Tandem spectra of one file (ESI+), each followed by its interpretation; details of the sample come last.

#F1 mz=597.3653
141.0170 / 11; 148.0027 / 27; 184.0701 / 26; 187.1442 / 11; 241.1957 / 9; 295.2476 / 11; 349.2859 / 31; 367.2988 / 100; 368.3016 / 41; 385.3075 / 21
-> Best ion formula, uncertain: C32H53O10+. A better scan would help confirm this. tR 310 s.

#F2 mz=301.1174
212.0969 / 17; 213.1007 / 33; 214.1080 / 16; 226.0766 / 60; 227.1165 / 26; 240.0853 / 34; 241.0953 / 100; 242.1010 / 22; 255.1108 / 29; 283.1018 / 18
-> Ion formula C16H17N2O4+; adduct and structure open. A better scan would help confirm this. tR 222 s.

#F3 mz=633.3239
184.0762 / 11; 199.0276 / 5; 217.0318 / 7 <C6H10NaO7+>; 383.3290 / 5; 401.3242 / 7 <C23H45O5+>; 439.2670 / 6; 457.2908 / 100 <C26H42NaO5+>; 458.2990 / 25; 459.3433 / 53; 460.3383 / 13
-> Best ion formula, uncertain: C32H50NaO11+. (p = 0.60). tR 301 s.

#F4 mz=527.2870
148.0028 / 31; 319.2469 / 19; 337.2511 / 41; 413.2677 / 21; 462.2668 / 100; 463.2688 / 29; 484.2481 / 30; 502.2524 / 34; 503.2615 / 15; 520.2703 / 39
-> Ion formula C27H43O10+; adduct and structure open. A better scan would help confirm this. Some main peaks are unassigned, so the spectrum may be mixed. tR 257 s.

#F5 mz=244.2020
112.1032 / 13; 123.0830 / 11; 139.1136 / 13; 169.1287 / 16; 194.1653 / 47 <C11H20N3+>; 195.1702 / 10; 212.1337 / 9; 212.1755 / 100 <C11H22N3O+>; 213.1759 / 11; 244.2011 / 24 <C12H26N3O2+ (precursor)>
-> Best ion formula, uncertain: C12H26N3O2+. Another ion of the same compound would help confirm this. (p = 0.57). tR 221 s.

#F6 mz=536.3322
104.1068 / 20 <C5H14NO+>; 148.0053 / 28; 184.0736 / 100; 185.0775 / 10; 395.2525 / 8 <C19H40O6P+>; 413.2676 / 8 <C19H42O7P+>; 484.2516 / 8; 502.2523 / 5; 518.3210 / 5 <C26H49NO7P+>; 536.3340 / 8 <C26H51NO8P+ (precursor)>
-> A weak lead: PC 18:1, C26H50NO8P, [M+H]+. (p = 0.56). tR 311 s.

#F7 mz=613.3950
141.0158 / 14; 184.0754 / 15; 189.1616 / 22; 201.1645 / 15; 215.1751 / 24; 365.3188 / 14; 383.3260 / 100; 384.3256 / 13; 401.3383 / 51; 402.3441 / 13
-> Ion formula C33H57O10+; adduct and structure open. A better scan would help confirm this. Some main peaks are unassigned, so the spectrum may be mixed. tR 302 s.

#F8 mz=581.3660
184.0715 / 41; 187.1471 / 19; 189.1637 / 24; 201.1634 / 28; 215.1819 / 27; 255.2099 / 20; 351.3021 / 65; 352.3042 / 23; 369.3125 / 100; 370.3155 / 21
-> No formula scored well. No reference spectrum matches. tR 341 s.

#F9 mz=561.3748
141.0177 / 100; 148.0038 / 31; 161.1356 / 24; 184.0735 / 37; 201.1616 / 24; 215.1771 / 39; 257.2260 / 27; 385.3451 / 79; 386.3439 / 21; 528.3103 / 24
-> Losses from the precursor: C6H8O6 to 385.3451. No formula scored well. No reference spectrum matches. tR 326 s.

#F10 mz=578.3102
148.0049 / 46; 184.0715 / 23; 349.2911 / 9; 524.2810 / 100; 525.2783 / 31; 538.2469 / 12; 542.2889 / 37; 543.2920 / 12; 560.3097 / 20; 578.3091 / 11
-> C29H49NNaO7S+; most likely C29H49NO7S as [M+Na]+. No structure assigned. (p = 0.81). tR 289 s.
Structure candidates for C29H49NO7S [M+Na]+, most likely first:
  CC(=CCCC(C)C1CCC2C3C(O)CC4CC(O)CCC4(C)C3CC(O)C12C)C(=O)NCCS(=O)(=O)O (in silico) (0.14)
  other (0.86)

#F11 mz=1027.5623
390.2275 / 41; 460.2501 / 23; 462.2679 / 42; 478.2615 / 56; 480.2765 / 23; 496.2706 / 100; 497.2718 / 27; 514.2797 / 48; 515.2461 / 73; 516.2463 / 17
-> Best ion formula, uncertain: C52H87N2O14S2+. (p = 0.62). tR 239 s.

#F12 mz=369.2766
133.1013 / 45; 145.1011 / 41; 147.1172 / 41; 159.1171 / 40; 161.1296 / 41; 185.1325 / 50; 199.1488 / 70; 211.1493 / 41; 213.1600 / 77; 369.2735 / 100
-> Fragments with one fitting formula: 159.1171 C12H15+, 147.1172 C11H15+, 145.1011 C11H13+, 133.1013 C10H13+. Tentative formulas, best first: C23H38NaO2+, score 0.09. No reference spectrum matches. tR 337 s.

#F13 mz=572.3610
126.0205 / 49 <C2H8NO3S+>; 159.1122 / 26; 184.0718 / 30; 199.1464 / 23 <C15H19+>; 227.1769 / 21 <C17H23+>; 253.1952 / 26 <C19H25+>; 255.2122 / 23; 393.3110 / 34 <C28H41O+>; 518.3259 / 100; 519.3364 / 35 <C27H51O7S+>
-> Best ion formula, uncertain: C30H54NO7S+. Class: Steroids and steroid derivatives. (p = 0.80). tR 312 s.
Structure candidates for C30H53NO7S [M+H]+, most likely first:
  CC(CCC(=O)NCCS(=O)(=O)O)C1(C)CCC2(C)C1(C)C(O)CC1(C)C3(C)CCC(O)CC3CC(O)C12C (0.15)
  CCC1C2CC(O)CCC2(C)C2CC(O)C3(C)C(C(C)CC(C)C(=O)NCCS(=O)(=O)O)CCC3C2C1(C)O (0.05)
  other (0.80)

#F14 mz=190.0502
116.0277 / 4; 116.0513 / 13; 118.0545 / 2; 134.0612 / 6 <C8H8NO+>; 143.9094 / 2; 144.0364 / 10; 161.9992 / 4; 162.0541 / 100 <C9H8NO2+>; 163.0582 / 15
-> Tentatively Kynurenic acid, O=C(O)c1cc(=O)c2ccccc2[nH]1 (C10H7NO3, [M+H]+). A better scan would help confirm this. (p = 0.57). tR 78 s.
Structure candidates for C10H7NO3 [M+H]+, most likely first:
  Kynurenic acid, O=C(O)c1cc(=O)c2ccccc2[nH]1 (0.57)
  8-hydroxy-2-quinolinecarboxylic acid, O=C(O)c1ccc2cccc(O)c2n1 (0.04)
  other (0.39)

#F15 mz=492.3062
104.1081 / 15 <C5H14NO+>; 121.1011 / 4 <C9H13+>; 125.0029 / 13; 146.9828 / 13 <C4H4O4P+>; 184.0738 / 100; 185.0763 / 5; 285.2056 / 5 <C16H29O4+>; 285.2457 / 10; 287.2490 / 5; 431.2183 / 4
-> Probably LPC 16:2, C24H46NO7P, as [M+H]+. (p = 0.85). tR 319 s.

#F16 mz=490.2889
104.1063 / 31 <C5H14NO+>; 146.9818 / 27 <C2H5NaO4P+>; 184.0733 / 10; 285.2406 / 32 <C17H33O3+>; 286.2464 / 7; 387.1819 / 4; 431.2140 / 100 <C19H37NaO7P+>; 432.2205 / 21; 433.2228 / 3; 490.2910 / 7 <C22H46NNaO7P+ (precursor)>
-> A weak lead: LPC 14:0, C22H46NO7P, [M+Na]+. (p = 0.69). tR 323 s.

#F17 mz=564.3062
104.1076 / 38 <C5H14NO+>; 146.9821 / 26 <C2H5NaO4P+>; 184.0730 / 8; 359.2501 / 5; 381.2362 / 6; 461.2016 / 4 <C23H35NaO6P+>; 505.2309 / 100 <C25H39NaO7P+>; 506.2342 / 32; 507.2392 / 5; 564.3024 / 6 <C28H48NNaO7P+ (precursor)>
-> Probably LPC 20:5, C28H48NO7P, as [M+Na]+. (p = 0.72). tR 332 s.

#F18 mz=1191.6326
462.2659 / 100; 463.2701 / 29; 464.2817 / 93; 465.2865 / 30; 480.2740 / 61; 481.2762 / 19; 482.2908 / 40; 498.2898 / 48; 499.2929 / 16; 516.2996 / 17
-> Ion formula C60H96NaO22+; adduct and structure open. Another ion of the same compound would help confirm this. tR 260 s.

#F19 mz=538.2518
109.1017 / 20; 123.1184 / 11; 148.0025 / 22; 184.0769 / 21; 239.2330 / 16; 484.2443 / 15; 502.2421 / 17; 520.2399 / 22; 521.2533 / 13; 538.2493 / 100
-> Losses from the precursor: H2O to 520.2399. Fragments with one fitting formula: 109.1017 C8H13+. Tentative formulas, best first: C27H35F3N3O5+, score 0.11. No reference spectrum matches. tR 287 s.

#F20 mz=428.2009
97.0974 / 9; 104.1076 / 11 <C5H14NO+>; 125.0059 / 8; 143.0098 / 6 <C2H8O5P+>; 184.0744 / 100; 185.0873 / 7; 255.0612 / 22 <C8H16O7P+>; 289.1042 / 6 <C9H22O8P+>; 348.0717 / 8; 410.1964 / 8 <C17H33NO8P+>
-> Probably LPC 9:1;O2, C17H34NO9P, as [M+H]+. A better scan would help confirm this. (p = 0.71). tR 175 s.

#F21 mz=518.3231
104.1068 / 35 <C5H14NO+>; 146.9807 / 25; 184.0723 / 100; 185.0762 / 6; 311.2563 / 18 <C19H35O3+>; 312.2618 / 7; 457.2289 / 80; 458.2350 / 26; 516.3075 / 7; 518.3254 / 6 <C26H49NO7P+ (precursor)>
-> C26H49NO7P+; most likely C26H48NO7P as [M+H]+. No structure assigned. Class: Glycerophospholipids. (p = 0.84). tR 332 s.

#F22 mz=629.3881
125.0962 / 13 <C8H13O+>; 184.0702 / 13; 253.1938 / 43 <C19H25+>; 271.2056 / 19 <C19H27O+>; 281.2242 / 15 <C21H29+>; 283.2414 / 41 <C21H31+>; 363.2989 / 14; 381.3131 / 100; 382.3157 / 33; 399.3233 / 50 <C27H43O2+>
-> C33H57O11+; most likely C33H56O11 as [M+H]+. No structure assigned. Class: Steroids and steroid derivatives. A better scan would help confirm this. (p = 0.88). tR 270 s.

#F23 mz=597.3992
141.0179 / 59 <C6H5O4+>; 161.1316 / 17 <C12H17+>; 184.0749 / 29; 201.1609 / 20; 203.1793 / 22 <C15H23+>; 215.1798 / 40 <C16H23+>; 243.2108 / 21 <C18H27+>; 257.2200 / 24; 385.3436 / 100 <C27H45O+>; 386.3464 / 30
-> C33H57O9+; most likely C33H56O9 as [M+H]+. No structure assigned. (p = 0.87). tR 343 s.

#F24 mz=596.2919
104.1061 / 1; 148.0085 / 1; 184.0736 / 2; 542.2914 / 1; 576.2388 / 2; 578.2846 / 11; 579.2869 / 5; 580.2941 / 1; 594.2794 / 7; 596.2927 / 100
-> Losses from the precursor: H2O to 578.2846. Fragments with one fitting formula: 104.1061 C5H14NO+. No formula scored well. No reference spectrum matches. tR 293 s.

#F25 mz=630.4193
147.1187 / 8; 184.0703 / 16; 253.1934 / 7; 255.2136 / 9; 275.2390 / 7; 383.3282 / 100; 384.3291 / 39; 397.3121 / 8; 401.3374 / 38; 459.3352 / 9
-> Ion formula C33H60NO10+; adduct and structure open. Another ion of the same compound would help confirm this. Some main peaks are unassigned, so the spectrum may be mixed. tR 320 s.

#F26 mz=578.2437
126.0211 / 72 <C2H8NO3S+>; 159.1160 / 70 <C12H15+>; 199.1462 / 38 <C15H19+>; 208.0592 / 30 <C10H10NO4+>; 209.1302 / 42 <C16H17+>; 213.1644 / 31 <C16H21+>; 227.1422 / 87 <C16H19O+>; 319.2399 / 70 <C24H31+>; 337.2513 / 100 <C24H33O+>; 462.2609 / 53
-> [M+H-H2O]+ of C26H45NO10S2; a weak lead is 3-Sulfocholyltaurine, CC(CCC(=O)NCCS(=O)(=O)O)C1CCC2C3C(O)CC4CC(OS(=O)(=O)O)CCC4(C)C3CC(O)C12C or something close to it. Class: Steroids and steroid derivatives. (p = 0.52). tR 237 s.
Structure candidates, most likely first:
  3-Sulfocholyltaurine, CC(CCC(=O)NCCS(=O)(=O)O)C1CCC2C3C(O)CC4CC(OS(=O)(=O)O)CCC4(C)C3CC(O)C12C as [M+H-H2O]+ (0.10)
  CC(CCC(=O)NCCS(=O)(=O)O)C1CCC2C3C(OS(=O)(=O)O)CC4CC(O)CCC4(C)C3CC(O)C12C as [M+H-H2O]+ (0.07)
  CC(CCC(=O)NCCS(=O)(=O)O)C1CCC2C3C(O)C=C4CC(OS(=O)(=O)O)CCC4(C)C3CCC12C as [M+H]+ (0.06)
  other (0.77)

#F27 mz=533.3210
126.0239 / 20; 227.1418 / 17 <C16H19O+>; 316.1769 / 21 <C15H26NO6+>; 319.2432 / 20; 337.2483 / 52; 357.2806 / 17; 399.3244 / 42 <C22H43N2O4+>; 400.3188 / 19; 462.2675 / 100 <C26H40NO4S+>; 463.2735 / 21
-> [M+NH4]+ of C26H45NO7S; probably Taurocholic acid, CC(CCC(=O)NCCS(=O)(=O)O)C1CCC2C3C(O)CC4CC(O)CCC4(C)C3CC(O)C12C or a near isomer. (p = 0.76). tR 268 s.

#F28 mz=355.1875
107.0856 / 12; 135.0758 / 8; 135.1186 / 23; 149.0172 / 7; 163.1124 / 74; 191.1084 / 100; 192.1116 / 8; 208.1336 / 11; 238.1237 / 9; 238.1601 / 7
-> Best ion formula, uncertain: C18H23N6O2+. A better scan would help confirm this. tR 185 s.

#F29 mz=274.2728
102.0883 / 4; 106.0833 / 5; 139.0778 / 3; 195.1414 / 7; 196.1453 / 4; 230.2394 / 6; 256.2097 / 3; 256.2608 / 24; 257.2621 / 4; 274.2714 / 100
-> Best ion formula, uncertain: C16H36NO2+. tR 285 s.

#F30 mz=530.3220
104.1068 / 50 <C5H14NO+>; 140.0684 / 21 <C5H11NNaO2+>; 146.9797 / 24; 184.0738 / 60; 325.2710 / 22; 351.2895 / 13; 471.2468 / 100 <C22H41NaO7P+>; 472.2137 / 13; 472.2593 / 11; 483.2436 / 9
-> A weak lead: LPC 17:1, C25H50NO7P, [M+Na]+. (p = 0.64). tR 350 s.

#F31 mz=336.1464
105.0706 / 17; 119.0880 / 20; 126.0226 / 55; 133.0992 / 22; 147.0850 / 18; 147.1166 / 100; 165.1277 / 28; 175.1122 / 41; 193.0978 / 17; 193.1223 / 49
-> Fragments with one fitting formula: 147.1166 C11H15+, 105.0706 C8H9+. No formula scored well. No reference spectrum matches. tR 204 s.

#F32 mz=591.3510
141.0174 / 18 <C6H5O4+>; 173.0922 / 12; 184.0733 / 12; 261.2199 / 12 <C18H29O+>; 267.1742 / 17 <C19H23O+>; 339.2683 / 12 <C24H35O+>; 379.2954 / 14 <C27H39O+>; 397.3092 / 100 <C27H41O2+>; 398.3102 / 26; 415.3117 / 12
-> Best ion formula, uncertain: C33H51O9+. (p = 0.79). tR 318 s.

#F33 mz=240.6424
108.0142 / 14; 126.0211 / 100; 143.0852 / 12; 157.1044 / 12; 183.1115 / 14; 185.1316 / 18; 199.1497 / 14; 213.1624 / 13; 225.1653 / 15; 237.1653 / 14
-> No formula scored well. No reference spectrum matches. tR 257 s.

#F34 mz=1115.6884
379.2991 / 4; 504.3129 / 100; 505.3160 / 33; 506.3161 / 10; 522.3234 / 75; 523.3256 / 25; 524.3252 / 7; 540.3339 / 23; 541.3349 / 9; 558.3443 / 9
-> Ion formula C58H103N2O14S2+; adduct and structure open. tR 294 s.

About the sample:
Source given for the study: animalia
Acquired on: maXis
Preparation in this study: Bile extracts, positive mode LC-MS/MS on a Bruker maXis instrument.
Method: positive mode LC-MS/MS, maXis
Material: bile
Data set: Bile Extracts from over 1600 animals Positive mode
